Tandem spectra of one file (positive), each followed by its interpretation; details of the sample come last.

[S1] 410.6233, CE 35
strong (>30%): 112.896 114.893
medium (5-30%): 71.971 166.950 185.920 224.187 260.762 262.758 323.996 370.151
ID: Likely inorganic or metal-containing ion. A better scan would help confirm this. Elutes at 22.9 min.

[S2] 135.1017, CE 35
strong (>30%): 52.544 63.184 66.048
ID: Composition C6H15O3+; not identified further. A better scan would help confirm this. Much of the strong signal is not assigned to this ion. Elutes at 22.8 min.

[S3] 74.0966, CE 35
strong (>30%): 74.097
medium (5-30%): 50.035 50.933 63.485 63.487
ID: Ion formula probably C4H12N+. A better scan would help confirm this. Elutes at 22.8 min.

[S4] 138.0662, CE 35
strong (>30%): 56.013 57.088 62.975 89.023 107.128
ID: Composition C6H8N3O+; not identified further. Much of the strong signal is not assigned to this ion. Elutes at 22.9 min.

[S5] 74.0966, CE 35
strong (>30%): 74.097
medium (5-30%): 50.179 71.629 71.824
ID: Ion formula probably C4H12N+. A better scan would help confirm this. Elutes at 22.9 min.

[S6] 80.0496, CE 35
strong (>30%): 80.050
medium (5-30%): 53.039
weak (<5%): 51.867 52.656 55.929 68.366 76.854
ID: Composition C5H6N+; not identified further. A better scan would help confirm this. Elutes at 22.8 min.

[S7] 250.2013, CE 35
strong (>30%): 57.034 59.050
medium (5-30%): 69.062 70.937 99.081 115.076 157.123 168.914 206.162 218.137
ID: Ion formula probably C12H28NO4+. Elutes at 22.9 min.
Peak formulas, by exact mass: 57.034: C3H5O+; 59.050: C3H7O+; 99.081: C6H11O+; 115.076: C6H11O2+; 157.123: C9H17O2+ (loss of C3H11NO2)
Possible structures for C12H24O4 [M+NH4]+ (probability): C=CCOCC(C)OCC(C)OCC(C)O: 31%; 2-[2-(2-prop-2-enoxypropoxy)propoxy]propan-1-ol, C=CCOC(C)COC(C)COC(C)CO: 5%; none of these: 64%

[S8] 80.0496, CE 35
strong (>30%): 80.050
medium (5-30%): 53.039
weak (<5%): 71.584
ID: Composition C5H6N+; not identified further. A better scan would help confirm this. Elutes at 22.9 min.
Peak formulas, by exact mass: 53.039: C4H5+ (loss of HCN); 80.050: precursor

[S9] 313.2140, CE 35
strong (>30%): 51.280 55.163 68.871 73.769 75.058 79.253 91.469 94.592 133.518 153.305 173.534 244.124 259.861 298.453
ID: Composition C16H34KO3+; not identified further. This ion alone may not settle the call. Much of the strong signal is not assigned to this ion. Elutes at 22.9 min.

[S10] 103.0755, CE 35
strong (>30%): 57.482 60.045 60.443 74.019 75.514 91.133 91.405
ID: Composition C5H11O2+; not identified further. A better scan would help confirm this. Much of the strong signal is not assigned to this ion. Elutes at 22.9 min.

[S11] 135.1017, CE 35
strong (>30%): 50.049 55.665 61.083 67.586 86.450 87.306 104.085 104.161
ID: Ion C6H15O3+, likely [M+H]+ of C6H14O3; structure open. Much of the strong signal is not assigned to this ion. Elutes at 22.9 min.

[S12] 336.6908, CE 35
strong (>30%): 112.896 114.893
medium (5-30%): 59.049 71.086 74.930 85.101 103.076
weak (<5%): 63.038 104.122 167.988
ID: Likely inorganic or metal-containing ion. Elutes at 22.8 min.

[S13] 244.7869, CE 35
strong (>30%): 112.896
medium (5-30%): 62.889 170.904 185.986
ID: Likely inorganic or metal-containing ion. Elutes at 22.9 min.

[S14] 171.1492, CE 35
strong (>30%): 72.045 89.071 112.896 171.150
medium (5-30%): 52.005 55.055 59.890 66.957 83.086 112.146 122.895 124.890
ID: Ion C9H19N2O+, likely [M+H]+ of C9H18N2O; structure open. A better scan would help confirm this. Elutes at 22.9 min.
Peak formulas, by exact mass: 55.055: C4H7+; 72.045: C3H6NO+ (loss of C6H13N); 83.086: C6H11+ (loss of C3H8N2O); 89.071: C3H9N2O+ (loss of C6H10); 171.150: precursor
Possible structures for C9H18N2O [M+H]+ (probability): 3-Cyclohexyl-1,1-dimethylurea, CN(C)C(=O)NC1CCCCC1: 35%; none of these: 65%

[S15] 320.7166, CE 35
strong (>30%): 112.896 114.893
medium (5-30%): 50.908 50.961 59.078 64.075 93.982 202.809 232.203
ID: Likely inorganic or metal-containing ion. A better scan would help confirm this. Elutes at 22.9 min.

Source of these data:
Source: Vibrio cholerae
MS platform: Thermo Fusion Orbitrap
This injection: material: bacterial cells; method: hilic pos; strain: N16961 background; factor: mutanat; sample source: Bacterial origin
Title: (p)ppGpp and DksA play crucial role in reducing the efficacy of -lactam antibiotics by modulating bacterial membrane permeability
